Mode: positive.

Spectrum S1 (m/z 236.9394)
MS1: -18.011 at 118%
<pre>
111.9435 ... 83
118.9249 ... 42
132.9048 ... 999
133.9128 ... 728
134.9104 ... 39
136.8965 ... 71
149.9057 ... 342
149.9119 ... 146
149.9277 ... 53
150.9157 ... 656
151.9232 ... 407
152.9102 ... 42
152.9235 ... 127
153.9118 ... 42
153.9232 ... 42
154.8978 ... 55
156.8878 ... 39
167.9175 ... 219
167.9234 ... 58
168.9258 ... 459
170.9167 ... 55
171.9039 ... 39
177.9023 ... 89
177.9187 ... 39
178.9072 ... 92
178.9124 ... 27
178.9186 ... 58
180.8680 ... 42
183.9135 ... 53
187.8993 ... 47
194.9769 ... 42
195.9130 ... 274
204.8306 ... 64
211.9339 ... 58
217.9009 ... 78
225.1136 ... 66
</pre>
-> Likely inorganic or metal-containing ion. It comes off at 0.2 min. Collision energy 15.

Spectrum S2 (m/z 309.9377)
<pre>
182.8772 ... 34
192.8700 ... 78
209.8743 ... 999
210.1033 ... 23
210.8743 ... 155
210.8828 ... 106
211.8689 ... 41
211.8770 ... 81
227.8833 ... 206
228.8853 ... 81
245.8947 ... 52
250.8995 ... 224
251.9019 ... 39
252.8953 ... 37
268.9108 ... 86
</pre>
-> Likely inorganic or metal-containing ion. It comes off at 0.3 min. Collision energy 15.

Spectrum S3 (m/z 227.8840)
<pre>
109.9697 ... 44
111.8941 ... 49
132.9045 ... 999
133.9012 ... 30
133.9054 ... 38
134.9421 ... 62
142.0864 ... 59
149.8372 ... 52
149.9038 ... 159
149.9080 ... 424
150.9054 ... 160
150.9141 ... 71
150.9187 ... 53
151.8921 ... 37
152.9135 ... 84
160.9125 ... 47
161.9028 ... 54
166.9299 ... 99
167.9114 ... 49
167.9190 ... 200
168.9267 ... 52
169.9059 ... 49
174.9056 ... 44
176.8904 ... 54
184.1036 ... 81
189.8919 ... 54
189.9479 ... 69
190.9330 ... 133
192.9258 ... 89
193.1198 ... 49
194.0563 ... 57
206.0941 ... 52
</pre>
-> Likely inorganic or metal-containing ion. A better scan would help confirm this. The spectrum may be mixed. It comes off at 0.3 min. Collision energy 15.

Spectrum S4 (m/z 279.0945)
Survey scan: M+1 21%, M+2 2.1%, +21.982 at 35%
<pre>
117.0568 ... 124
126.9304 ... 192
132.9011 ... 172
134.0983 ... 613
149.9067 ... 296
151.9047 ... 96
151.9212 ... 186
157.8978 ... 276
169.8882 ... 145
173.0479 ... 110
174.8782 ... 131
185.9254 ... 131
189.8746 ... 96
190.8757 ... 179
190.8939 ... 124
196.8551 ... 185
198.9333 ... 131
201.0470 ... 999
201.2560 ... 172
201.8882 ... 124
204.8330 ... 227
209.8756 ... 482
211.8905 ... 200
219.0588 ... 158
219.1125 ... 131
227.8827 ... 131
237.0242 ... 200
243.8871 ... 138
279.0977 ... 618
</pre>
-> [M+H]+ of C18H15OP; best candidate, uncertain: Triphenylphosphine oxide, O=P(c1ccccc1)(c1ccccc1)c1ccccc1. Much of the strong signal is not assigned to this ion. It comes off at 0.3 min. Collision energy 15.

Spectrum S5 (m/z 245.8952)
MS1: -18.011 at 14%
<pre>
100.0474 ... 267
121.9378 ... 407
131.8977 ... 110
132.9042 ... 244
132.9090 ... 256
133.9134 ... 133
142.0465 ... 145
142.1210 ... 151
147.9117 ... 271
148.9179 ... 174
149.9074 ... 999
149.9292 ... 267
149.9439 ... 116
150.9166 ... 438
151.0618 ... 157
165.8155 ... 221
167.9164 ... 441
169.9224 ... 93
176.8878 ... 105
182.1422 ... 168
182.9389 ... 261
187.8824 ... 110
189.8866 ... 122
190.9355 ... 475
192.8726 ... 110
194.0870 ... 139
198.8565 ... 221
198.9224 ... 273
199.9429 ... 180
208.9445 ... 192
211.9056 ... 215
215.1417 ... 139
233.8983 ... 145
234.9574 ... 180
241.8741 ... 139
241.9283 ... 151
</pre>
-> Likely inorganic or metal-containing ion. A better scan would help confirm this. It comes off at 0.4 min. Collision energy 15.

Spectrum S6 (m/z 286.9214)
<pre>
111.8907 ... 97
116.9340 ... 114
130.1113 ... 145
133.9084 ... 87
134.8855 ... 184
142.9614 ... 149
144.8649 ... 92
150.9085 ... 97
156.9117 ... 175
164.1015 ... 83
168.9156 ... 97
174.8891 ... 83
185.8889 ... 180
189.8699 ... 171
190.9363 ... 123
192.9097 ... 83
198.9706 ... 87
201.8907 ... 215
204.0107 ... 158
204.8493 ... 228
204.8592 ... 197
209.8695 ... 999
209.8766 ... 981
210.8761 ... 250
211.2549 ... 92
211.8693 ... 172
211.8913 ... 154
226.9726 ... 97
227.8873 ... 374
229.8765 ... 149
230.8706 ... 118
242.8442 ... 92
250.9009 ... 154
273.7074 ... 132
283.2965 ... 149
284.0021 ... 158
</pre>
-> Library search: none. No formula scored well. The spectrum may be mixed. It comes off at 0.5 min. Collision energy 15.

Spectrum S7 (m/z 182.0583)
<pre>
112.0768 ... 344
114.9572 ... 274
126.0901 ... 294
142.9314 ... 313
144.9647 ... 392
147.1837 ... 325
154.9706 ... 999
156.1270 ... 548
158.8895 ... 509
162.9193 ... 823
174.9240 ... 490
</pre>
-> Tentative composition C7H13KNO2+. Another ion of the same compound would help confirm this. Much of the strong signal is not assigned to this ion. The spectrum may be mixed. It comes off at 0.5 min. Collision energy 15.

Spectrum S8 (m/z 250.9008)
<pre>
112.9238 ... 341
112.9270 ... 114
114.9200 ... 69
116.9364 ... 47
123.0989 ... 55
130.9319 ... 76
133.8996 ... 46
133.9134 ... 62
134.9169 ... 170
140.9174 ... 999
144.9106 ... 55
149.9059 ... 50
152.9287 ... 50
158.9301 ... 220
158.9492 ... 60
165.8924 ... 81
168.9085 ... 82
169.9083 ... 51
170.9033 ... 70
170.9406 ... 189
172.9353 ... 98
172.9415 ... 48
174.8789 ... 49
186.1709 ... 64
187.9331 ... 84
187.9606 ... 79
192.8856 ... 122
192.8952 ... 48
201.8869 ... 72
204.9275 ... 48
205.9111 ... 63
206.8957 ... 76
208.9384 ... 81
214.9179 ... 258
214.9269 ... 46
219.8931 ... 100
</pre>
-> Likely inorganic or metal-containing ion. A better scan would help confirm this. It comes off at 0.5 min. Collision energy 15.

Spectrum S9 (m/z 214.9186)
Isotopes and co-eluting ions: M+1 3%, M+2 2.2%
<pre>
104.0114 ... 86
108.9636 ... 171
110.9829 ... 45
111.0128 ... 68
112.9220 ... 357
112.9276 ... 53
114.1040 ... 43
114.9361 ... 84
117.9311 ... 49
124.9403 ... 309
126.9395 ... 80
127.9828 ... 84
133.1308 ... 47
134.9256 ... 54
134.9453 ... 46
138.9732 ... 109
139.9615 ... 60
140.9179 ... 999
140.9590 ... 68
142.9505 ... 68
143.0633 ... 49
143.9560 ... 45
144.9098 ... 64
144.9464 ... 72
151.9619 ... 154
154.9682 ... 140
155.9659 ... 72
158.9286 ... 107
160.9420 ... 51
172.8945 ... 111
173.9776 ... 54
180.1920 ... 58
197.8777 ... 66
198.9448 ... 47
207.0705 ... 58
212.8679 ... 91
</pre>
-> Likely inorganic or metal-containing ion. A better scan would help confirm this. It comes off at 0.6 min. Collision energy 15.

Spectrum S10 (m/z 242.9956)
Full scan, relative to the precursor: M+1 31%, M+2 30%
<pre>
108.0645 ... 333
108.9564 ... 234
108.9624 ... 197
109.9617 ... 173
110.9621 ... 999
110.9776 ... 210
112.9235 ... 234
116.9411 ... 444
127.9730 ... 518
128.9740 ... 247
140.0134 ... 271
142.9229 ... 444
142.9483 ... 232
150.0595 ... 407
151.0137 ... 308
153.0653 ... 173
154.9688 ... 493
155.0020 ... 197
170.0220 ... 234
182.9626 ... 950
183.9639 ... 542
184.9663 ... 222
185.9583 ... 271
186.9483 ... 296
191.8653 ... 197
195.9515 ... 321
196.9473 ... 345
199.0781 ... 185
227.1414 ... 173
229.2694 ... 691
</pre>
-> Likely inorganic or metal-containing ion. A better scan would help confirm this. It comes off at 0.6 min. Collision energy 15.

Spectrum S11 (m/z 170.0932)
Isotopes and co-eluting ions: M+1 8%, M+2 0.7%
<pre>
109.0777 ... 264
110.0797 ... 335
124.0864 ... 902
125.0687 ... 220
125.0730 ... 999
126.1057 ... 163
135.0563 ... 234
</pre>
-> The ion is C7H12N3O2+. A better scan would help confirm this. Much of the strong signal is not assigned to this ion. It comes off at 0.7 min. Collision energy 15.

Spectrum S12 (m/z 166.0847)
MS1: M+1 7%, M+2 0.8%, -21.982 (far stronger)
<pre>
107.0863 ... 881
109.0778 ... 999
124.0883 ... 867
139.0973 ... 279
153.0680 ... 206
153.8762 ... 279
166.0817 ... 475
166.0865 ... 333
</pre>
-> Tentative composition C7H13NNaO2+. A better scan would help confirm this. Much of the strong signal is not assigned to this ion. It comes off at 0.8 min. Collision energy 15.

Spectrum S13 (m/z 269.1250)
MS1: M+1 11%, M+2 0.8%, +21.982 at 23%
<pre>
106.0161 ... 29
110.0721 ... 999 = C5H8N3+
110.9681 ... 31
111.0748 ... 133
111.0795 ... 34
112.0722 ... 22
114.0540 ... 40
114.0663 ... 61 = C4H8N3O+
121.0391 ... 27
128.0705 ... 22
134.0597 ... 57 = C8H8NO+
140.9520 ... 35
141.1822 ... 21
153.9114 ... 21
156.0750 ... 56
156.0797 ... 27
159.9247 ... 45
162.9696 ... 36
164.0433 ... 46
164.0812 ... 93 = C8H10N3O+
165.0997 ... 26
169.0831 ... 26
169.9851 ... 59
180.0667 ... 25
189.8717 ... 25
190.9357 ... 39
192.1031 ... 24
198.8994 ... 31
203.0888 ... 71
210.0947 ... 54
223.9759 ... 26
231.1511 ... 27
262.0363 ... 32
</pre>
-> C11H17N4O4+; most likely C11H16N4O4 as [M+H]+. No structure assigned. It comes off at 0.8 min. Collision energy 15.
Structure candidates for C11H16N4O4 [M+H]+, most likely first: N-Acetyl-L-carnosine, CC(=O)NCCC(=O)NC(Cc1cnc[nH]1)C(=O)O, p=0.42; Hydroxyprolyl-Histidine, O=C(O)C(Cc1cnc[nH]1)NC(=O)C1CC(O)CN1, p=0.07; CC(=O)NC(Cc1cnc[nH]1)C(=O)NC(C)C(=O)O, p=0.04; other, p=0.47

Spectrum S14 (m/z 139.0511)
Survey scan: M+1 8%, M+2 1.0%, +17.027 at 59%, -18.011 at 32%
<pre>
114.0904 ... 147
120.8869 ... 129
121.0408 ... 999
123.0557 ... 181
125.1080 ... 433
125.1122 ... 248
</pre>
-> The ion is C6H7N2O2+. A better scan would help confirm this. It comes off at 0.8 min. Collision energy 15.

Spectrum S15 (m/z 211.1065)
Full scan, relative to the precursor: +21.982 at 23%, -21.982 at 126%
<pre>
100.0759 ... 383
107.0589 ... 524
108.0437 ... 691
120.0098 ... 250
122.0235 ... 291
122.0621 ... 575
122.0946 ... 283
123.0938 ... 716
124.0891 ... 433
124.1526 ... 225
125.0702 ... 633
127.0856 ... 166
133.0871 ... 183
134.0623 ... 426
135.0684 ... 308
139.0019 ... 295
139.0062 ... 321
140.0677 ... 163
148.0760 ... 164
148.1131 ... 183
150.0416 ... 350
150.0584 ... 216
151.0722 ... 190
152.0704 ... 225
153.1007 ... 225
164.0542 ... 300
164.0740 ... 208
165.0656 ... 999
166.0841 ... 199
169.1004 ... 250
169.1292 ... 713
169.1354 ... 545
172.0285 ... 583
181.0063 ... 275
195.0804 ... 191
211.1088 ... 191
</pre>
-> Tentative composition C10H15N2O3+. The call may need more than this one scan. Much of the strong signal is not assigned to this ion. It comes off at 0.8 min. Collision energy 15.

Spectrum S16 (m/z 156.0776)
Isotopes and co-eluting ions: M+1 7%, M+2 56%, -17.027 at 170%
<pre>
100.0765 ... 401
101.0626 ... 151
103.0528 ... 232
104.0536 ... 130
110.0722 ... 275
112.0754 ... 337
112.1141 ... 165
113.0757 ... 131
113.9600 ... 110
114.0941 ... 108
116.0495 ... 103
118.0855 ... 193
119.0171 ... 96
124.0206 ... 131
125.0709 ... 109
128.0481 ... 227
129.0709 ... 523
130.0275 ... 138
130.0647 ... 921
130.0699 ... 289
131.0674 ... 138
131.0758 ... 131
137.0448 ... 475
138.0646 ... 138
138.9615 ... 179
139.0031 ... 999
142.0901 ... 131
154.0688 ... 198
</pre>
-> Tentative composition C6H10N3O2+. Possibly formed in the source. Much of the strong signal is not assigned to this ion. It comes off at 0.8 min. Collision energy 15.

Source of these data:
Acquired on: Waters SYNAPT G2-S
